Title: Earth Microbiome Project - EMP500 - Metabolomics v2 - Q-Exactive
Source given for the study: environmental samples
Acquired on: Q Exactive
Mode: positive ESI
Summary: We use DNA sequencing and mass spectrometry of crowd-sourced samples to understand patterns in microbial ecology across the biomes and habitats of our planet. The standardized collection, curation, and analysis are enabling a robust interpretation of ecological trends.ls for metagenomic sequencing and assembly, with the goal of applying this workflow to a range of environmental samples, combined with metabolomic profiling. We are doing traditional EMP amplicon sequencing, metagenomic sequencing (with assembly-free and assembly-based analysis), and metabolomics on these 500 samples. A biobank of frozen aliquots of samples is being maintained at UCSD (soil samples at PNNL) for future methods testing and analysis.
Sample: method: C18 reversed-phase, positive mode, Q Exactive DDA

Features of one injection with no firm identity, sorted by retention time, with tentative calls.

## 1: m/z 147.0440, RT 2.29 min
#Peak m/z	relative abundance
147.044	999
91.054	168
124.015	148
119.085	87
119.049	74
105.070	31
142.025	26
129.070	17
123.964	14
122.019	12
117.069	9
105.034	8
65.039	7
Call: Composition C9H7O2+; not identified further. Possibly formed in the source.

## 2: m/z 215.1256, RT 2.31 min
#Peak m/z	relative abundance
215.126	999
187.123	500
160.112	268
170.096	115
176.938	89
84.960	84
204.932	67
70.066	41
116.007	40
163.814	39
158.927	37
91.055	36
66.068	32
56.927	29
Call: Reads as inorganic or metal-containing ion. This scan alone may not settle the call.

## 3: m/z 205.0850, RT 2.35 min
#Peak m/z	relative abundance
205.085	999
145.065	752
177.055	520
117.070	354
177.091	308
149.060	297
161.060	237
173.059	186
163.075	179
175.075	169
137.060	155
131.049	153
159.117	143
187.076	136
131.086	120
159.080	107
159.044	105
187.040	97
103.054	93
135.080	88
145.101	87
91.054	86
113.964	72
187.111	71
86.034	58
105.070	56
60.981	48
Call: Precursor loses CO to 177.091, C2H4 to 177.055, CH4O to 173.059, C2H4O2 to 145.065. Low-mass fragments fit 137.060 C8H9O2+, 135.080 C9H11O+, 117.070 C9H9+, 105.070 C8H9+, 103.054 C8H7+, 91.054 C7H7+.

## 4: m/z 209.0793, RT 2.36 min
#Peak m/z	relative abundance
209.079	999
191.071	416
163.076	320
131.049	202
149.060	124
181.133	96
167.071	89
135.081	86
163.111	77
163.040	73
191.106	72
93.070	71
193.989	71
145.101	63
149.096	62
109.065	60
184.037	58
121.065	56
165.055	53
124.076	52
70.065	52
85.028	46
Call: Low-mass fragments fit 149.096 C10H13O+, 135.081 C9H11O+, 121.065 C8H9O+, 109.065 C7H9O+, 93.070 C7H9+, 85.028 C4H5O2+, 70.065 C4H8N+.

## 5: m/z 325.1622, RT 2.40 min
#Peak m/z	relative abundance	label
325.161	999	precursor
307.152	162	C15H24NaO5+
105.015	43
Call: C15H26NaO6+; most likely C15H26O6 as [M+Na]+. No structure assigned. This scan alone may not settle the call.

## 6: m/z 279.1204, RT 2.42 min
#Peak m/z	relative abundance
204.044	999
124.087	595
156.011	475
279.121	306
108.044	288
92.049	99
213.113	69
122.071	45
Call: Composition C13H20NaO5+; not identified further. Another ion of the same compound would help confirm this.

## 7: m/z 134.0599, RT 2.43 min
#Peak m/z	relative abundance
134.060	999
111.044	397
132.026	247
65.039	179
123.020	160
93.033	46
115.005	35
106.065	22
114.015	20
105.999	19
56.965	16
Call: Composition C8H8NO+; not identified further.

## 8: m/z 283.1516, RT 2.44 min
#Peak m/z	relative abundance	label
283.151	999	precursor
265.142	162	C13H22NaO4+
151.039	48
88.090	29
89.060	27	C4H9O2+
235.054	26
Call: Tentative composition C13H24NaO5+.

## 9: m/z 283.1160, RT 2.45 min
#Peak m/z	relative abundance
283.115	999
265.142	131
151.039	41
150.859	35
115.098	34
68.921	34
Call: Tentative composition C12H20NaO6+. This scan alone may not settle the call.

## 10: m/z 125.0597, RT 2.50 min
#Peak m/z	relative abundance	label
111.044	999	C6H7O2+
65.039	406	C5H5+
125.060	261	precursor
93.033	106	C6H5O+
110.036	54
Call: [M+H]+ of C7H8O2, probably Guaiacol, COc1ccccc1O.
Candidates for C7H8O2 [M+H]+, with the chance of each: Guaiacol, COc1ccccc1O 0.86; methyl cyclopenta-1,4-diene-1-carboxylate, COC(=O)C1=CCC=C1 0.06; not listed 0.08

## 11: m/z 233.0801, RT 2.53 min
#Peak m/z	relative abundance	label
233.080	999	precursor
187.075	358	C12H11O2+
175.075	319	C11H11O2+
215.070	181	C13H11O3+
205.086	173	C12H13O3+
145.065	170	C10H9O+
174.067	144	C11H10O2+•
215.106	139
173.060	134	C11H9O2+
189.090	112	C12H13O2+
145.102	110
159.080	91	C11H11O+
177.092	88
191.071	88	C11H11O3+
159.117	86
187.112	81
137.060	80	C8H9O2+
105.070	76	C8H9+
183.044	73	C12H7O2+
84.960	67
110.100	63
55.955	62
116.945	61
Call: Tentative composition C13H13O4+. This scan alone may not settle the call.

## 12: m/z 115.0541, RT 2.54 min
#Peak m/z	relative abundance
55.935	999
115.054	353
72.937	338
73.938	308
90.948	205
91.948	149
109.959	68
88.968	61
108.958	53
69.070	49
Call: Reads as inorganic or metal-containing ion.

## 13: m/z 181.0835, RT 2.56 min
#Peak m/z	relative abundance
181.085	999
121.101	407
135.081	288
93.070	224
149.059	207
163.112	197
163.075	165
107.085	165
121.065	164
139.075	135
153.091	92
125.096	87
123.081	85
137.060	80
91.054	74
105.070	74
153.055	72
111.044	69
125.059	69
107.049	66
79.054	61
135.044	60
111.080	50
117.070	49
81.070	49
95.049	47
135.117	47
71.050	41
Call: Tentative composition C8H14NaO3+.

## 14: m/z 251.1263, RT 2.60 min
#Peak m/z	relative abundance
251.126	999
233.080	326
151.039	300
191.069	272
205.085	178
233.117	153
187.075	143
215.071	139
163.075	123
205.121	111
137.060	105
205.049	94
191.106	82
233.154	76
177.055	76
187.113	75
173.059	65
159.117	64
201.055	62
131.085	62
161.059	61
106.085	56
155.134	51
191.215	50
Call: Precursor loses CH2O2 to 205.121, C2H6O to 205.085, C2H4O2 to 191.106. Low-mass fragments fit 137.060 C8H9O2+.

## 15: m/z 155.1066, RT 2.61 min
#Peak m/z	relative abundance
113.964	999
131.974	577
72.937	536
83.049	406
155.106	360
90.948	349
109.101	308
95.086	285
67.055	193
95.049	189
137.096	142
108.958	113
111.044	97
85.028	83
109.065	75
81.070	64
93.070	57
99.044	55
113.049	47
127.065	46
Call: C9H15O2+; most likely C9H14O2 as [M+H]+. No structure assigned. Much of the strong signal is not assigned to this ion.

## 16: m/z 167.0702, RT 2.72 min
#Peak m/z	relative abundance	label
167.070	999	precursor
125.060	283	C7H9O2+
107.085	282
149.096	150
121.101	102
109.065	60	C7H9O+
110.036	52	C6H6O2+•
93.070	51	C7H9+
84.960	38
79.054	29	C6H7+
111.044	21	C6H7O2+
81.070	20	C6H9+
131.085	18
105.070	15	C8H9+
102.970	14
121.065	14	C8H9O+
125.096	13
107.049	13	C7H7O+
91.054	13	C7H7+
Call: C9H11O3+; most likely C9H10O3 as [M+H]+. No structure assigned.

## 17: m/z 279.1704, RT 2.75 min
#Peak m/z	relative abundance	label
86.097	999	C5H12N+
120.081	668	C8H10N+
166.087	117	C9H12NO2+
261.112	48
204.043	44
149.024	41	C8H5O3+
Call: Tentatively H-Leu-Phe-OH, CC(C)CC(N)C(=O)NC(Cc1ccccc1)C(=O)O or a related isomer (C15H22N2O3, [M+H]+). Class: Carboxylic acids and derivatives.
Candidates for C15H22N2O3 [M+H]+, with the chance of each: H-Leu-Phe-OH, CC(C)CC(N)C(=O)NC(Cc1ccccc1)C(=O)O 0.51; H-Ile-Phe, CCC(C)C(N)C(=O)NC(Cc1ccccc1)C(=O)O 0.06; not listed 0.43

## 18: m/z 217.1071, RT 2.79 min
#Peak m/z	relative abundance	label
155.070	999	C8H11O3+
111.044	388	C6H7O2+
217.105	354	precursor
173.081	345	C8H13O4+
189.091	252
83.049	162	C5H7O+
157.065	140
171.117	134
189.054	134
175.075	134
129.070	127
129.054	125	C6H9O3+
161.060	113
143.086	112
157.101	108
199.112	106
185.060	101
101.060	97	C5H9O2+
127.075	96	C7H11O2+
161.096	91
55.055	90	C4H7+
131.086	80
171.081	72
199.062	68
147.080	68
189.128	65
159.117	64
85.065	64	C5H9O+
Call: Tentative composition C10H17O5+.

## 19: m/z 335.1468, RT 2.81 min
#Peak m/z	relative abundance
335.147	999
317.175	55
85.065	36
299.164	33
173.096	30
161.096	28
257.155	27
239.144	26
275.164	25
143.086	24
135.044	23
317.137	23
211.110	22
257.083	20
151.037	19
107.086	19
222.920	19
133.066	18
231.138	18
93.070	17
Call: Tentative composition C16H24NaO6+. Another ion of the same compound would help confirm this.
